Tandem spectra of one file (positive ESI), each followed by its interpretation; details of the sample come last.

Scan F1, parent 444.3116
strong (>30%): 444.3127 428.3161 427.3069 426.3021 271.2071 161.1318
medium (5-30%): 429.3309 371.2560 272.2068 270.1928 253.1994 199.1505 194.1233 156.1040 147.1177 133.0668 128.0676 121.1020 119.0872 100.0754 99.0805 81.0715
The ion is C27H42NO4+. tR 201 s.

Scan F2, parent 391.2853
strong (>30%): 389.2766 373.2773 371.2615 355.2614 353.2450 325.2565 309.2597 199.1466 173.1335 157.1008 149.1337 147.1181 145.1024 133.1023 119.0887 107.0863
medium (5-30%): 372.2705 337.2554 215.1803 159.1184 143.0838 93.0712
[M+H]+ of C24H38O4; probably 12-Ketolithocholic acid, CC(CCC(=O)O)C1CCC2C3CCC4CC(O)CCC4(C)C3CC(=O)C12C or a near isomer. tR 227 s.

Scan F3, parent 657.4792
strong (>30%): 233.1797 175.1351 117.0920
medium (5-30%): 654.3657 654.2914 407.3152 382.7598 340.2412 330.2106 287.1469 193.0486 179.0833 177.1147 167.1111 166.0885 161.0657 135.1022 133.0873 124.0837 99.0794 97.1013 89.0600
By mass alone: 135.1022 C6H15O3+, 133.0873 C6H13O3+, 117.0920 C6H13O2+, 97.1013 C7H13+, 89.0600 C4H9O2+. tR 226 s.

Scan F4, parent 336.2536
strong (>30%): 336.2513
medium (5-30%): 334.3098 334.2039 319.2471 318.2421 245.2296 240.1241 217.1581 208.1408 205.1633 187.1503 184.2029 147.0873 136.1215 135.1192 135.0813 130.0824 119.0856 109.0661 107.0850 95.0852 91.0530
By mass alone: 119.0856 C9H11+, 109.0661 C7H9O+, 95.0852 C7H11+. tR 214 s.

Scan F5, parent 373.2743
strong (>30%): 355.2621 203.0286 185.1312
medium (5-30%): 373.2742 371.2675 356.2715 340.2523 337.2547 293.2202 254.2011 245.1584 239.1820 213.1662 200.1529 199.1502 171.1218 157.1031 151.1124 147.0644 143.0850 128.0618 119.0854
The ion is C24H37O3+. tR 206 s.

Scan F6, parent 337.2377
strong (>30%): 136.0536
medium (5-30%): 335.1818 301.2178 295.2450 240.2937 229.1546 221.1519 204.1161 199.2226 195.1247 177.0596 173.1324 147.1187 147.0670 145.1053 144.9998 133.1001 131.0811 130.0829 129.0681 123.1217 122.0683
Ion formula probably C20H33O4+. Some main peaks are unassigned, so the spectrum may be mixed. tR 225 s.

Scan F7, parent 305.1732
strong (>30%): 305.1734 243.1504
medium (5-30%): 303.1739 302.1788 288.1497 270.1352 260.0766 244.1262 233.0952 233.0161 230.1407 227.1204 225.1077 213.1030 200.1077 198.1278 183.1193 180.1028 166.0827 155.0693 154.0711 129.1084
Losses from the precursor: C2H5NO2 to 230.1407. tR 195 s.

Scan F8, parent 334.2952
strong (>30%): 334.2954 [precursor] 272.2592 [C16H34NO2+ (loss of C2H6O2)]
medium (5-30%): 273.2593 228.2323 [C14H30NO+] 132.1040 88.0770 [C4H10NO+]
weak (<5%): 332.1944 243.1340 229.2349 210.2241 184.2029 163.1180 151.0902 146.1183 [C7H16NO2+] 145.1009 135.0847 107.0909 102.0924 [C5H12NO+] 95.0488 [C6H7O+] 93.0712 [C7H9+] 81.0675 79.0554 [C6H7+]
Ion formula probably C18H40NO4+. A better scan would help confirm this. Confidence 0.79. tR 206 s.

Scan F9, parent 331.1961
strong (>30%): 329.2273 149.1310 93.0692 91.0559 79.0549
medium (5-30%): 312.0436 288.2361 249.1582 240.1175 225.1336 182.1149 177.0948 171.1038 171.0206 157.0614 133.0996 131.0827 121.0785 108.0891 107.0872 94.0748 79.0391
By mass alone: 79.0549 C6H7+, 79.0391 C2H7O3+. tR 226 s.

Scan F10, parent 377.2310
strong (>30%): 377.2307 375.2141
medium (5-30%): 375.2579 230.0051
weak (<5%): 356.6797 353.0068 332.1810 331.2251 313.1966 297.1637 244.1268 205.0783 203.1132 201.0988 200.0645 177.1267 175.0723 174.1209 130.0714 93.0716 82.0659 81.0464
By mass alone: 82.0659 C5H8N+. tR 198 s.

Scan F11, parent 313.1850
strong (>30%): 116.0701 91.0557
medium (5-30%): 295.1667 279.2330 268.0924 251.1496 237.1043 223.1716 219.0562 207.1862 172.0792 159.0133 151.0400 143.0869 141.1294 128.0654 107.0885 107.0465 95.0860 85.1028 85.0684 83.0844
By mass alone: 95.0860 C7H11+, 91.0557 C7H7+. tR 224 s.

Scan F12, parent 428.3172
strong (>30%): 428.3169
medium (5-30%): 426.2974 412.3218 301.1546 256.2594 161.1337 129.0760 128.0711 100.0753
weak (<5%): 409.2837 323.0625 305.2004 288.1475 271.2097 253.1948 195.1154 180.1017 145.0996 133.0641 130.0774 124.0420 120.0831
Ion formula probably C27H42NO3+. tR 196 s.

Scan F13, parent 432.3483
strong (>30%): 414.3367 [C27H44NO2+ (loss of H2O)]
medium (5-30%): 415.3437 161.1348 112.0765 [C6H10NO+] 84.0819 [C5H10N+]
weak (<5%): 432.3501 [precursor] 396.3339 273.2197 255.2119 [C19H27+] 147.1193 119.0871
Ion formula probably C27H46NO3+. The call may need more than this one scan. Confidence 0.59. tR 205 s.

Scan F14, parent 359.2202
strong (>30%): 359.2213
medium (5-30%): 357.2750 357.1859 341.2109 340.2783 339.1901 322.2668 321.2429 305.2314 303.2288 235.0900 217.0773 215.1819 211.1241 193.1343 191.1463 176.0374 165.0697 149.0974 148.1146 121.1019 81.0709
Ion formula probably C20H32NaO4+. tR 203 s.

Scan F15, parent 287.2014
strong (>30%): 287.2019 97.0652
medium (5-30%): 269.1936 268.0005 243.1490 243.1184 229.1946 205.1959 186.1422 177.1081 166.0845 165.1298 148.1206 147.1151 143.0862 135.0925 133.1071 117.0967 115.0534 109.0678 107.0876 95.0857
Tentatively 4-Androstene-3,17-dione, CC12CCC3C(CCC4=CC(=O)CCC43C)C1CCC2=O or a related isomer (C19H26O2, [M+H]+). tR 213 s.

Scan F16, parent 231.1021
strong (>30%): 185.0962 [C13H13O+ (loss of CH2O2)]
medium (5-30%): 231.1023 [precursor] 186.0998 170.0724 153.0690
weak (<5%): 158.0764 155.0842 154.0781 141.0704 115.0548
Ion formula probably C14H15O3+. The call may need more than this one scan. Confidence 0.63. tR 206 s.

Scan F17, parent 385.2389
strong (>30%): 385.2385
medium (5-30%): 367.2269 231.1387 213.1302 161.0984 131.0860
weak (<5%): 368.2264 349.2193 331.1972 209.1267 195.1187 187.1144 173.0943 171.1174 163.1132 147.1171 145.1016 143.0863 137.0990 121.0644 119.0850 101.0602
C24H33O4+; most likely C24H32O4 as [M+H]+. No structure assigned. tR 210 s.

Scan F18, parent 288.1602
strong (>30%): 288.1609 [precursor] 203.0714 [C12H11O3+ (loss of C5H11N)] 137.0606 [C8H9O2+] 115.0566
medium (5-30%): 286.1711 204.0746 200.1082 [C13H14NO+ (loss of C4H8O2)] 188.0459 175.0777 161.0601 [C10H9O2+] 160.0527 [C10H8O2+•] 144.0551 143.0499 [C10H7O+] 133.0622 131.0522 117.0676
weak (<5%): 269.1810 246.1453 176.0748 147.0796 132.0588 118.0859
The ion is C17H22NO3+. A better scan would help confirm this. Confidence 0.98. tR 196 s.

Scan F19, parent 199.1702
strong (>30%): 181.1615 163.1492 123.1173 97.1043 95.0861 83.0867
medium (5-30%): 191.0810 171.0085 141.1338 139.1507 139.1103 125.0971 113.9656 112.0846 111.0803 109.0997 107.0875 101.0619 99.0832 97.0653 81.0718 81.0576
The ion is C12H23O2+. A better scan would help confirm this. tR 220 s.

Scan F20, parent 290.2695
strong (>30%): 290.2692 [precursor]
medium (5-30%): 228.2330 [C14H30NO+ (loss of C2H6O2)] 88.0772 [C4H10NO+]
weak (<5%): 272.2621 229.2368 184.2043 102.0919 [C5H12NO+]
Ion formula probably C16H36NO3+. The call may need more than this one scan. Confidence 0.73. tR 205 s.
Structure candidates for C16H35NO3 [M+H]+, most likely first: N,N-bis(2-hydroxyethyl)dodecan-1-amine oxide, CCCCCCCCCCCC[N+]([O-])(CCO)CCO (25%); not listed (75%)

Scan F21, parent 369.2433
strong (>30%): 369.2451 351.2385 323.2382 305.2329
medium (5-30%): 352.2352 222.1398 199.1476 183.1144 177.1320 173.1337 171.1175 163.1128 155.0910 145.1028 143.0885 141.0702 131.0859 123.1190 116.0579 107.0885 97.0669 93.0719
The ion is C24H33O3+. tR 213 s.

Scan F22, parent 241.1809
strong (>30%): 241.1808 [precursor] 141.1283 [C9H17O+]
medium (5-30%): 181.1603 [C12H21O+ (loss of C2H4O2)] 123.1190 83.0530 81.0726
weak (<5%): 233.1680 230.2211 207.0864 205.1597 [C14H21O+ (loss of 2 H2O)] 199.1636 197.1547 [C12H21O2+ (loss of C2H4O)] 177.1697 157.0920 153.0995 142.1321 137.0984 119.0865 [C9H11+] 91.0547 [C7H7+] 85.1019 [C6H13+] 85.0648 [C5H9O+] 81.0576
Ion formula probably C14H25O3+. A better scan would help confirm this. Confidence 0.84. tR 217 s.

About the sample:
Species: Homo sapiens
Mass spectrometer: maXis
Preparation in this study: Fecal extracts analysed by untargeted LC-MS/MS on a Bruker maXis qTOF mass spectrometer.
This injection: plant types per week: fewer than 5; material: feces; method: maXis qTOF LC-MS/MS
Project: Feature-Based Molecular Networking Workshop - American Gut subset with metadata for plant consumption
